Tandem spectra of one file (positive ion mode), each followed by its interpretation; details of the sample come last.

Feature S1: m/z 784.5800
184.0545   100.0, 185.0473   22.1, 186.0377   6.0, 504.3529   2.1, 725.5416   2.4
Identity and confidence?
Best ion formula, uncertain: C42H84NNaO8P+. RT = 18.2 min

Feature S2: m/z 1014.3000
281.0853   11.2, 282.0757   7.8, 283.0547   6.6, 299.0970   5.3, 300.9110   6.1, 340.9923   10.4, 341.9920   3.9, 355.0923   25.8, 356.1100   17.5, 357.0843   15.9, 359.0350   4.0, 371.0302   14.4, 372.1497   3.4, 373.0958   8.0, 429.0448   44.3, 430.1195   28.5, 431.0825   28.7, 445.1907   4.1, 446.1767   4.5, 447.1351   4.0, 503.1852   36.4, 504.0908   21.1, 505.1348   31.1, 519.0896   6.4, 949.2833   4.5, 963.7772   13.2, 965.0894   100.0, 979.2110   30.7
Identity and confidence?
Likely siloxane background ion. This scan alone may not settle the call. RT = 21.6 min

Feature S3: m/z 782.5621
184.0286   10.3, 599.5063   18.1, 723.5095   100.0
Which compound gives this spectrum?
Composition C42H82NNaO8P+; not identified further. This scan alone may not settle the call. Much of the strong signal is not assigned to this ion. RT = 20.7 min

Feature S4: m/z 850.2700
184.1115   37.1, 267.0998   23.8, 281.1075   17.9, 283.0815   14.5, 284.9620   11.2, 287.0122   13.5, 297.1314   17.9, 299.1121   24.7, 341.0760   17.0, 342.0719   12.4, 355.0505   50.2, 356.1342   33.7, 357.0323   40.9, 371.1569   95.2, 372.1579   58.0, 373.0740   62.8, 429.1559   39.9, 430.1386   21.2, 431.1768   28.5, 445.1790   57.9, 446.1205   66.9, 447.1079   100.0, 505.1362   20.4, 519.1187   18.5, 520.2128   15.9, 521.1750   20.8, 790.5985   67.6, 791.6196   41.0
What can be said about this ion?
Likely siloxane background ion. This scan alone may not settle the call. RT = 21.4 min

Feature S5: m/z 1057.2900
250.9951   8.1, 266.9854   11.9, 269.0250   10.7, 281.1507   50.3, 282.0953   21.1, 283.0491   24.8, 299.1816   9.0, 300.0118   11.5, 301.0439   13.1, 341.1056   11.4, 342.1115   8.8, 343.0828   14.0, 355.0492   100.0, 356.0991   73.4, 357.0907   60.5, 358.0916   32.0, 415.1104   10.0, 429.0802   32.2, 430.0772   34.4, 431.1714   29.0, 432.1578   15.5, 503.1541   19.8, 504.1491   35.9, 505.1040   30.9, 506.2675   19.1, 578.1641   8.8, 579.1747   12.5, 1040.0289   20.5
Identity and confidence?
Likely siloxane background ion. This scan alone may not settle the call. RT = 25.2 min

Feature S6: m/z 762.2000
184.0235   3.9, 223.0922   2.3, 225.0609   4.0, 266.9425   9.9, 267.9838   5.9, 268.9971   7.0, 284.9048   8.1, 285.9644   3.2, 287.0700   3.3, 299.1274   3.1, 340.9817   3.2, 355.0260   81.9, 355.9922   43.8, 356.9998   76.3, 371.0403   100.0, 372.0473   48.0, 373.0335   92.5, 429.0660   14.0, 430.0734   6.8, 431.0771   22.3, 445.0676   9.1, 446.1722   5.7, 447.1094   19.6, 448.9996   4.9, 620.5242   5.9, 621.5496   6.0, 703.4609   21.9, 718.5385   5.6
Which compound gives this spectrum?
Likely siloxane background ion. This scan alone may not settle the call. RT = 18.0 min

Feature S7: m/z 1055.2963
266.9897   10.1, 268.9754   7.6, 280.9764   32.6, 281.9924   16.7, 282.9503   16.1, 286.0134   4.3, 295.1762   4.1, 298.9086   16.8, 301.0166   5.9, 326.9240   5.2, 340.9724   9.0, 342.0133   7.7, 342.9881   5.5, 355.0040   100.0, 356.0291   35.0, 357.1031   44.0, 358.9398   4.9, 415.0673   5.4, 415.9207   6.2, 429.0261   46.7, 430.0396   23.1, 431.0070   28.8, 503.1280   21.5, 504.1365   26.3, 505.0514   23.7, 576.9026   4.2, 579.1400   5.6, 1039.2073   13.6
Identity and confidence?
Likely siloxane background ion. This scan alone may not settle the call. RT = 25.3 min

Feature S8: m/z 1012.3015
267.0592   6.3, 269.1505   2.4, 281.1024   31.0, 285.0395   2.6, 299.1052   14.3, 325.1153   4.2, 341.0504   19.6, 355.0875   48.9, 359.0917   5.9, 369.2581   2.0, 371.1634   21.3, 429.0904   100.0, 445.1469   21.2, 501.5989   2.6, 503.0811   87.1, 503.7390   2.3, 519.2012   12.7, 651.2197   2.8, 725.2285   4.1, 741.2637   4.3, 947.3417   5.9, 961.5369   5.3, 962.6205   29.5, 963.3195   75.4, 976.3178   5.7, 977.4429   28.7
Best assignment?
Likely siloxane background ion. This scan alone may not settle the call. RT = 21.6 min

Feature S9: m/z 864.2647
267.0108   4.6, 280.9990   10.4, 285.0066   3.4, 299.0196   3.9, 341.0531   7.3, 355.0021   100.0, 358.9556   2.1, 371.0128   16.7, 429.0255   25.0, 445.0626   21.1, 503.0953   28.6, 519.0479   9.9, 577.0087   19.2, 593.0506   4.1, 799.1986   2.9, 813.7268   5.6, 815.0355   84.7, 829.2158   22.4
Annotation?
Likely siloxane background ion. This scan alone may not settle the call. RT = 18.9 min

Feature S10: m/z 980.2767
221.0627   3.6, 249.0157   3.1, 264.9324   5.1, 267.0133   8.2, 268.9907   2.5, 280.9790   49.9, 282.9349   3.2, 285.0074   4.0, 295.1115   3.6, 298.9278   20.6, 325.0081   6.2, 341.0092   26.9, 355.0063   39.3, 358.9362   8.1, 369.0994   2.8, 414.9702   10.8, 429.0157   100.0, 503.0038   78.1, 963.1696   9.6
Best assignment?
Ion C45H51NNaO22+, likely [M+Na]+ of C45H51NO22; structure open. This scan alone may not settle the call. RT = 24.8 min.
Peak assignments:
267.0133 C11H7O8+
355.0063 C15H8NaO9+

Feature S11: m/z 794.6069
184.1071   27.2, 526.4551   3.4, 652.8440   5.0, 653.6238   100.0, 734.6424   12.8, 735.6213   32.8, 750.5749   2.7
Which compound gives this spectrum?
Best ion formula, uncertain: C46H85NO7P+. This scan alone may not settle the call. RT = 21.8 min.
Peak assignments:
653.6238 C45H81O2+

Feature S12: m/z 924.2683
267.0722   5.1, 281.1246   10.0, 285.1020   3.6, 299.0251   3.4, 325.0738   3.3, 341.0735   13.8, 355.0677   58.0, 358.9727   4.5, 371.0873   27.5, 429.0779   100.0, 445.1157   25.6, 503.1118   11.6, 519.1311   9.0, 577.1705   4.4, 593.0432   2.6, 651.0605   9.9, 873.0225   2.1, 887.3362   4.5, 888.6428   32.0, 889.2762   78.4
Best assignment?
Likely siloxane background ion. This scan alone may not settle the call. RT = 17.5 min

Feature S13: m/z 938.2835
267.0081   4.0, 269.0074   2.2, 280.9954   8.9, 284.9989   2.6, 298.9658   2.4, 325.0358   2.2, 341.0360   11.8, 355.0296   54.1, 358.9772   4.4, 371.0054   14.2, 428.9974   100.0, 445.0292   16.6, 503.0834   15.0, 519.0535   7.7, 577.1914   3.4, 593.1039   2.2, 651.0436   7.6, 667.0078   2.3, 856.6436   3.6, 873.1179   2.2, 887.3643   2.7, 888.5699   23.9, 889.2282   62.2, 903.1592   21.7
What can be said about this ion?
Likely siloxane background ion. This scan alone may not settle the call. RT = 20.4 min

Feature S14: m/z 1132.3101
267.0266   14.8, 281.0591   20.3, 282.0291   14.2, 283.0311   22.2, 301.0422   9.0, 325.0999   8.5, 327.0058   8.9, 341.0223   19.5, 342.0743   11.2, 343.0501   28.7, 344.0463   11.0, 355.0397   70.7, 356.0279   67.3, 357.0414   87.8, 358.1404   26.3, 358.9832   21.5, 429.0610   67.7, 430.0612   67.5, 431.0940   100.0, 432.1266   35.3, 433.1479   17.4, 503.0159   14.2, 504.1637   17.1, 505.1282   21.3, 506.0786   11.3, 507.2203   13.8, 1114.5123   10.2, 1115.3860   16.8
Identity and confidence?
Likely siloxane background ion. This scan alone may not settle the call. RT = 25.5 min

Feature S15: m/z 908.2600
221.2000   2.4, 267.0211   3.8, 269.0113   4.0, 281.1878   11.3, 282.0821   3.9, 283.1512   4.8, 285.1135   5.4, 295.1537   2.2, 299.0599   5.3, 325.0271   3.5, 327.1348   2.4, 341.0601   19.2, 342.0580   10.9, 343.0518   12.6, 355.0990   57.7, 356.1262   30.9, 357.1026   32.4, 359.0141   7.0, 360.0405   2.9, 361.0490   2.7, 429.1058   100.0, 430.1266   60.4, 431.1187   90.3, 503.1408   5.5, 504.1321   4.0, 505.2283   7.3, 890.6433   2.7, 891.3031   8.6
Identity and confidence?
Likely siloxane background ion. This scan alone may not settle the call. RT = 24.1 min

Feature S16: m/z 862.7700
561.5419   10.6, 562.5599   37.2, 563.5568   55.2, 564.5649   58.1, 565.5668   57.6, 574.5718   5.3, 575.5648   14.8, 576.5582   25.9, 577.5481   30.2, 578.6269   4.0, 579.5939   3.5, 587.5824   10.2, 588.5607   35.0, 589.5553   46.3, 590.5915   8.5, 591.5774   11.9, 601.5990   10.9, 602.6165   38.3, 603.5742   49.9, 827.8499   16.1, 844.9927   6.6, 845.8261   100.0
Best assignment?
Best ion formula, uncertain: C54H102NO6+. The selected precursor is its M+2 isotope peak. RT = 27.5 min

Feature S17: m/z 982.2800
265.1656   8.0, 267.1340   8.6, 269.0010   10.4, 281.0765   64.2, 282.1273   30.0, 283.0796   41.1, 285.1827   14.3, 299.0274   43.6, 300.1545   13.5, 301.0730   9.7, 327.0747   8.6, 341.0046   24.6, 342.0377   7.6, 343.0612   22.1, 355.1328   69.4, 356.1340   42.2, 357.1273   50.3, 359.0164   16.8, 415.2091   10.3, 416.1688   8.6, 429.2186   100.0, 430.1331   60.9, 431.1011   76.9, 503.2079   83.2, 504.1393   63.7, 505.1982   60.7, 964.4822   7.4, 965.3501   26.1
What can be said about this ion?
Best ion formula, uncertain: C43H52NO25+. This scan alone may not settle the call. RT = 24.8 min.
Peak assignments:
265.1656 C12H25O6+
269.0010 C6H7NO11+•
282.1273 C21H16N+
283.0796 C13H15O7+
299.0274 C11H9NO9+•
343.0612 C21H11O5+
355.1328 C24H19O3+
356.1340 C16H22NO8+
357.1273 C27H17O+
415.2091 C24H31O6+
416.1688 C22H26NO7+
430.1331 C18H24NO11+
431.1011 C14H23O15+
503.2079 C30H31O7+
505.1982 C33H29O5+

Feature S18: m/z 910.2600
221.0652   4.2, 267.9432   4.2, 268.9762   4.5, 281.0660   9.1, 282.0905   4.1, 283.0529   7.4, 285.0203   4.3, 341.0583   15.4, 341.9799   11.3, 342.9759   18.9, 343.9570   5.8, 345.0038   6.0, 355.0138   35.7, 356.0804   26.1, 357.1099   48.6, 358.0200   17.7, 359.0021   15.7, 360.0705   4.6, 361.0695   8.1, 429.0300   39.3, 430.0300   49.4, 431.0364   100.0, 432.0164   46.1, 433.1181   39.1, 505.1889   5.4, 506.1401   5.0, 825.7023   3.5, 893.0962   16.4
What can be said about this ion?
Best ion formula, uncertain: C40H48NO23+. RT = 24.2 min.
Peak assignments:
221.0652 C8H13O7+
268.9762 C6H5O12+
281.0660 C13H13O7+
282.0905 C20H12NO+
341.9799 C4H8NO17+
343.9570 C3H6NO18+
355.0138 C10H11O14+
356.0804 C11H18NO12+
360.0705 C17H14NO8+
361.0695 C21H13O6+
429.0300 C16H13O14+
430.0300 C8H16NO19+
432.0164 C15H12O15+•
433.1181 C14H25O15+
505.1889 C22H33O13+

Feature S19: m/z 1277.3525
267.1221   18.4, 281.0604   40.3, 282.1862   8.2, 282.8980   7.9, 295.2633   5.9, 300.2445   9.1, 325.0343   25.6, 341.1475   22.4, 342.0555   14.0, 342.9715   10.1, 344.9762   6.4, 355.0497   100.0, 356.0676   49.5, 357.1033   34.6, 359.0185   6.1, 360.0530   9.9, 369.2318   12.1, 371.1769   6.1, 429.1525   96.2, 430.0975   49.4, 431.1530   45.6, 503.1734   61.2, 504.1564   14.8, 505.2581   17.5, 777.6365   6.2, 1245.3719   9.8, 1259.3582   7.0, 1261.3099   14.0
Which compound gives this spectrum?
Likely siloxane background ion. This scan alone may not settle the call. RT = 26.3 min

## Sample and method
Acquired on: LTQ Velos ETD
This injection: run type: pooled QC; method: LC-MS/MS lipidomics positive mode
Data set: Undiagnosed Disease Network Study Results, Plasma lipidomics and metabolomics
MassIVE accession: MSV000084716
